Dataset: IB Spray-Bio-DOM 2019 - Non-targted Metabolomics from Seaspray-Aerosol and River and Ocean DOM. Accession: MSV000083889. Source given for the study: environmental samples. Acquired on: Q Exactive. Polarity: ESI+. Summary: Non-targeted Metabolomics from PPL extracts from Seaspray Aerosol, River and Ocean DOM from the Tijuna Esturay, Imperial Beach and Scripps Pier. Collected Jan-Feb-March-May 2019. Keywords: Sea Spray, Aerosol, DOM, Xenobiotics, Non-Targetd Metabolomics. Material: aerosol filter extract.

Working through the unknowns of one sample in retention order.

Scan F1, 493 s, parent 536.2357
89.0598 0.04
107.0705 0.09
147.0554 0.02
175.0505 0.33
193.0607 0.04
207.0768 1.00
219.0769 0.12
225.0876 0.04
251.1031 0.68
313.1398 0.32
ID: Fragments with one fitting formula: 107.0705 C4H11O3+. No confident formula. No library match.

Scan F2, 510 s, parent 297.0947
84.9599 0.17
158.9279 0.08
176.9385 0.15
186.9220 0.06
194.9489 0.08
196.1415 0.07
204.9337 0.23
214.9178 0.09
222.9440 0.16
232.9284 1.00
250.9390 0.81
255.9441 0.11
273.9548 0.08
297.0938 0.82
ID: Reads as inorganic or metal-containing ion. (p = 0.80)

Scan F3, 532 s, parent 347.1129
93.0698 0.10 C7H9+
105.0701 0.09 C8H9+
108.0205 0.08
109.0286 0.25 C6H5O2+
135.0808 0.26 C9H11O+
137.0599 0.08 C8H9O2+
141.0548 0.48 C7H9O3+
148.0519 0.40 C9H8O2+•
151.0504 0.46
163.0756 0.44 C10H11O2+
165.0550 0.27 C9H9O3+
207.0655 1.00 C11H11O4+
285.1140 0.15
303.1227 0.09 C17H19O5+ (loss of CO2)
ID: Likely formula C18H18O7 ([M+H]+, ion C18H19O7+). (p = 0.83)

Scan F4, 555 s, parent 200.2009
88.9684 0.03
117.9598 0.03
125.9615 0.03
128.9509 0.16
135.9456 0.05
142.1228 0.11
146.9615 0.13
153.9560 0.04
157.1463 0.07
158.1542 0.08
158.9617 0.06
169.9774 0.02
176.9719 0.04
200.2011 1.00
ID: Tentative composition C12H26NO+.

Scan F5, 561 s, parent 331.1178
98.9843 0.30
107.0855 0.02
119.0856 0.02
133.1012 0.03
151.0392 0.49 C8H7O3+
165.0912 0.03
166.0627 0.02
173.1327 0.03
176.9892 0.03
180.1145 0.08
181.0861 1.00 C10H13O3+
193.1220 0.03
219.1380 0.04
314.1602 0.03
ID: Likely formula C18H18O6 ([M+H]+, ion C18H19O6+). (p = 0.84)

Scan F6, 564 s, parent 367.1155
93.0702 0.05 C7H9+
95.0855 0.04 C7H11+
97.0647 0.03 C6H9O+
123.0420 0.06 C5H8NaO2+
123.1174 0.03 C9H15+
125.0597 0.03 C7H9O2+
137.0590 0.03 C8H9O2+
151.0394 0.05 C8H7O3+
169.0997 0.03
173.0211 0.08 C8H6NaO3+
191.1056 0.02
249.9870 0.03
326.1783 0.03
367.1154 1.00 precursor
ID: Tentative composition C19H20NaO6+. (p = 0.65)

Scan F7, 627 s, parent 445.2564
95.0855 0.02 C7H11+
107.0854 0.02 C8H11+
121.1010 0.02 C9H13+
167.1052 0.02 C8H16NaO2+
185.1151 0.09 C8H18NaO3+
189.0159 0.04 C8H6NaO4+
199.0730 0.03 C11H12NaO2+
202.9613 0.02
220.9718 0.02
300.1646 0.03
301.1419 0.05 C16H22NaO4+
333.1317 0.11 C16H22NaO6+
430.0924 0.02
445.2545 1.00 precursor
ID: Tentative composition C24H38NaO6+. (p = 0.83)

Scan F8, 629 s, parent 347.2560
81.0700 0.03 C6H9+
83.0858 0.02 C6H11+
95.0856 0.04 C7H11+
107.0855 0.02 C8H11+
109.1013 0.03 C8H13+
121.1013 0.02 C9H13+
123.1165 0.02 C9H15+
133.1016 0.02 C10H13+
135.1171 0.02 C10H15+
143.1069 0.09 C8H15O2+
159.1172 0.02 C12H15+
329.2111 0.02
329.2473 0.02
347.2561 1.00 precursor
ID: Likely formula C20H36O3 ([M+Na]+, ion C20H36NaO3+). This ion alone may not settle the call. (p = 0.75)

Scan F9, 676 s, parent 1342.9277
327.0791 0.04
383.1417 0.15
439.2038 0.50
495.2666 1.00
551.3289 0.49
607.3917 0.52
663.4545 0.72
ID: Ion formula C84H130NO8P2+; adduct and structure open. This ion alone may not settle the call. Much of the strong signal is not assigned to this ion.

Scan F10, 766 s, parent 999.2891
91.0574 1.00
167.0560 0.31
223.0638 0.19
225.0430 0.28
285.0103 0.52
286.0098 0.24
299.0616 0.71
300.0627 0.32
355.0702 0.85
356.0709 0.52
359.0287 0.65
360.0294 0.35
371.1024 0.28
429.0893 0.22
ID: Reads as siloxane background ion. (p = 0.95)
